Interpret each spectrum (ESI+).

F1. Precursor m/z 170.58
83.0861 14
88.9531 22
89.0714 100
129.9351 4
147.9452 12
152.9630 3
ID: Unknown. RT 4.1 min.

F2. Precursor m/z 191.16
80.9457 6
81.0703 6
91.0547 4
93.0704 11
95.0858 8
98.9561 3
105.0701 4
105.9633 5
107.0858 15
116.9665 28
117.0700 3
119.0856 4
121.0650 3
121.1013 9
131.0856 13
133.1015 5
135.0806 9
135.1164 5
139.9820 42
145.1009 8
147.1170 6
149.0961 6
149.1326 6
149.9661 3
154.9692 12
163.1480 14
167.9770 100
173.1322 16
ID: Unassigned. RT 3.9 min.

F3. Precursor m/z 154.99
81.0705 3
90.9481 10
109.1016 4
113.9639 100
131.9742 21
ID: Likely iron adduct ion: FeC4H7N2O+. RT 4.0 min.

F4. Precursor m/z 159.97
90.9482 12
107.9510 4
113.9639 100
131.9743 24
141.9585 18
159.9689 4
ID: Likely inorganic or metal-containing ion. RT 4.1 min.

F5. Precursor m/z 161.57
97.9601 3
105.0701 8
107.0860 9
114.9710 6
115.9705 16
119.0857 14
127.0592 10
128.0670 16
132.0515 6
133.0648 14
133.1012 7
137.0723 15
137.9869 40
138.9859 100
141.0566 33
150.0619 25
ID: Unknown. RT 4.1 min.

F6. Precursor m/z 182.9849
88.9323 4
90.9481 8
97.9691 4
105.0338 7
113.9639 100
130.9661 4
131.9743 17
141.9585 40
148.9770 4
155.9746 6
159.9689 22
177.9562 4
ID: Likely inorganic or metal-containing ion. RT 4.1 min.

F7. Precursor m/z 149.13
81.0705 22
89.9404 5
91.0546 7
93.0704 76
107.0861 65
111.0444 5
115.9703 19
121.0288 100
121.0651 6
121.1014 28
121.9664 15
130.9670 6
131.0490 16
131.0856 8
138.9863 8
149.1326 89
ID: No confident match or formula. RT 3.9 min.

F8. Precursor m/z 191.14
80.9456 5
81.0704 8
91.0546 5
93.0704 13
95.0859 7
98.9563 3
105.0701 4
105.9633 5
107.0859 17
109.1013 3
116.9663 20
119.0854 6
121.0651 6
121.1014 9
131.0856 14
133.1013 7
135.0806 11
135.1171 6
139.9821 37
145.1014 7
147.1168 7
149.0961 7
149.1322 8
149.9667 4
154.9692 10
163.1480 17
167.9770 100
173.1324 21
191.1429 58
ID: Fragments with one fitting formula: 149.1322 C11H17+, 147.1168 C11H15+, 145.1014 C11H13+, 135.1171 C10H15+, 133.1013 C10H13+, 131.0856 C10H11+, 121.1014 C9H13+, 119.0854 C9H11+, 95.0859 C7H11+, 81.0704 C6H9+. RT 3.9 min.

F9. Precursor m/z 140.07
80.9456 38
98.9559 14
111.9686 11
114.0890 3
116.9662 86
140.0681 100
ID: Likely inorganic or metal-containing ion. RT 4.1 min.

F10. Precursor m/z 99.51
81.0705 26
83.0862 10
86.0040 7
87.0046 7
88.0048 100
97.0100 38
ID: No annotation. RT 4.0 min.

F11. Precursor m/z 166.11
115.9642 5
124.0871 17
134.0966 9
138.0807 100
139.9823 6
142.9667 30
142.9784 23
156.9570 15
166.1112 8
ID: Fragments with one fitting formula: 134.0966 C9H12N+, 124.0871 C6H10N3+. RT 3.8 min.

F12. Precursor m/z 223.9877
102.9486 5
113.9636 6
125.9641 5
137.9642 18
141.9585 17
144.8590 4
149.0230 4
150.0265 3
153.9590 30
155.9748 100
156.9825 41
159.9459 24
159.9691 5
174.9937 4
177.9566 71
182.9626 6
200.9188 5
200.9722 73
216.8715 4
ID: Likely inorganic or metal-containing ion. RT 4.0 min.

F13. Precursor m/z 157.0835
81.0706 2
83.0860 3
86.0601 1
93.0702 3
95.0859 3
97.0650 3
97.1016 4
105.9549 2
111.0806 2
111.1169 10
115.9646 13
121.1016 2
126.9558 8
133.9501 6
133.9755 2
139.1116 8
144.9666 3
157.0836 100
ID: Fragments with one fitting formula: 86.0601 C4H8NO+. RT 3.9 min.

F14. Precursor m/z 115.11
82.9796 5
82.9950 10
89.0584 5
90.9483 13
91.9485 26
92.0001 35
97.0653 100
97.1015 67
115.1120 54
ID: Not annotated. RT 4.1 min.

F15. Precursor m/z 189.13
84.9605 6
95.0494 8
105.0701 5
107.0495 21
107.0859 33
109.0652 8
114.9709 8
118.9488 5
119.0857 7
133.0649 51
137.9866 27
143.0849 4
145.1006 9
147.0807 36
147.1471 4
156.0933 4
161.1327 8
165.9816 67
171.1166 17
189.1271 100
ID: Unassigned. RT 4.1 min.

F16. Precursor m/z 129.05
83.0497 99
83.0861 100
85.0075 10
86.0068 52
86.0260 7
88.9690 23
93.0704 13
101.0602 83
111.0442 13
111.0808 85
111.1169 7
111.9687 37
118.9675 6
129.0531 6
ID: Unknown. RT 4.0 min.

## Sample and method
Sample origin: Streptomyces albus
MS platform: Q Exactive
Preparation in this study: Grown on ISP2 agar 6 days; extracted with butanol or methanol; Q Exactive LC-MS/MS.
This injection: time: 6 days; strain: J1074; medium: ISP2 agar
Project: Streptomyces albus J1074
